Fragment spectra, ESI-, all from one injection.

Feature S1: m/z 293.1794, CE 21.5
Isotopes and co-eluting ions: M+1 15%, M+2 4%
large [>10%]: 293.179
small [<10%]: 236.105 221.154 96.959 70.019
Ion formula C14H29O4S-; adduct and structure open. This scan alone may not settle the call. Observed at 117 s.

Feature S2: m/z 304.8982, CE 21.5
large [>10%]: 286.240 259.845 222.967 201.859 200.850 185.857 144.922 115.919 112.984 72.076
Reads as inorganic or metal-containing ion. The spectrum may be mixed. Observed at 117 s.

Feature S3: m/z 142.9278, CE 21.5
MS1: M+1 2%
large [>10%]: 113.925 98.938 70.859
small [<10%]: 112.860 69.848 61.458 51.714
Reads as inorganic or metal-containing ion. This scan alone may not settle the call. Observed at 118 s.

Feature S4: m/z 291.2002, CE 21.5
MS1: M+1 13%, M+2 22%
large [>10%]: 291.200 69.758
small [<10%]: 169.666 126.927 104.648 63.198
Ion formula probably C15H31O3S-. This scan alone may not settle the call. Observed at 118 s.

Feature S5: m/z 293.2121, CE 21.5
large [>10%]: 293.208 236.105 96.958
Ion formula C18H29O3-; adduct and structure open. This scan alone may not settle the call. The spectrum may be mixed. Observed at 118 s.

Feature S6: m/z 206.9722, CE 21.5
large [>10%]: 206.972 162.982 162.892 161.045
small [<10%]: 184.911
Reads as inorganic or metal-containing ion. This scan alone may not settle the call. Observed at 118 s.

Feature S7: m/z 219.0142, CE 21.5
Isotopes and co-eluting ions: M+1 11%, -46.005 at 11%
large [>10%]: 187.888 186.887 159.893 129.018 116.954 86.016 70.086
Reads as inorganic or metal-containing ion. Observed at 118 s.

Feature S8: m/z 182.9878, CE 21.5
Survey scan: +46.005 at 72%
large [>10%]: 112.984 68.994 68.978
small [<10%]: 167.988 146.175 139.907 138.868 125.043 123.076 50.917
Reads as inorganic or metal-containing ion. Observed at 118 s.

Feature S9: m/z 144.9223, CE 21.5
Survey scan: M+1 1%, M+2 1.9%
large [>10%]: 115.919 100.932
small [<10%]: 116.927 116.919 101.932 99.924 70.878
Reads as inorganic or metal-containing ion. Observed at 119 s.

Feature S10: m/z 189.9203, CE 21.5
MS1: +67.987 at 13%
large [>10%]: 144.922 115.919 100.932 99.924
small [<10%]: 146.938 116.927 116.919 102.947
Reads as inorganic or metal-containing ion. Observed at 119 s.

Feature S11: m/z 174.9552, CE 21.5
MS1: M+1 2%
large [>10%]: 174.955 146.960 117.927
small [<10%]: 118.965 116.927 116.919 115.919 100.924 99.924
Reads as inorganic or metal-containing ion. Observed at 119 s.

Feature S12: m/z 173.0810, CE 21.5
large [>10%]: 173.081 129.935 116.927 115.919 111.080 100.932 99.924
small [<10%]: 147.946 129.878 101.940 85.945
Reads as inorganic or metal-containing ion. Observed at 119 s.

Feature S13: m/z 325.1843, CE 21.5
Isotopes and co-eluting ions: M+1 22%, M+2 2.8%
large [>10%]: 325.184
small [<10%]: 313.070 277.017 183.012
Ion formula probably C18H29O3S-. Observed at 121 s.

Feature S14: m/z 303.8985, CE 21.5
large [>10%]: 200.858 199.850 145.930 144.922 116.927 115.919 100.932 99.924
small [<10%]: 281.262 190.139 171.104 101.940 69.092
Reads as inorganic or metal-containing ion. Observed at 122 s.

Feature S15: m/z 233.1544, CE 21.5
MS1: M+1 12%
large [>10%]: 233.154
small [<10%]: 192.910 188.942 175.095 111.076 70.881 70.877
Ion formula C15H21O2-; adduct and structure open. May be an in-source fragment. Observed at 122 s.

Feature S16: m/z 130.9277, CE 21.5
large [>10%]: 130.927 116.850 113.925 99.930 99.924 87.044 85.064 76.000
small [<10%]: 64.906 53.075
Reads as inorganic or metal-containing ion. Observed at 123 s.

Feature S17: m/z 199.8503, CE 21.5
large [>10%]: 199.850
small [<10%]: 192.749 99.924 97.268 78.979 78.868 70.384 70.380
Reads as inorganic or metal-containing ion. This scan alone may not settle the call. Observed at 123 s.

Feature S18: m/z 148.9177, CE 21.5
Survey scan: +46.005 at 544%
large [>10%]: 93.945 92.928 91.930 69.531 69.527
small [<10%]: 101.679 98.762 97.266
Reads as inorganic or metal-containing ion. This scan alone may not settle the call. Observed at 123 s.

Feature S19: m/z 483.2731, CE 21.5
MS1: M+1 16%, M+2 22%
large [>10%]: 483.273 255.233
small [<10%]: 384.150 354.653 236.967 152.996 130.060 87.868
Likely the lipid LPG 16:0 (C22H45O9P, [M-H]-). Observed at 124 s.
Peak formulas, by exact mass: 483.273 = C22H44O9P- precursor; 255.233 = C16H31O2-; 152.996 = C3H6O5P-

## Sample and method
Sample origin: Solanum lycopersicum
Mass spectrometer: Thermo Q Exactive Plus Orbitrap
This injection: method: C30 reversed phase, negative mode; extract: isopropanol/chloroform/methanol lipid extraction; material: roots; treatment: hypoxia (48 h waterlogging); strain: Moneymaker
Study: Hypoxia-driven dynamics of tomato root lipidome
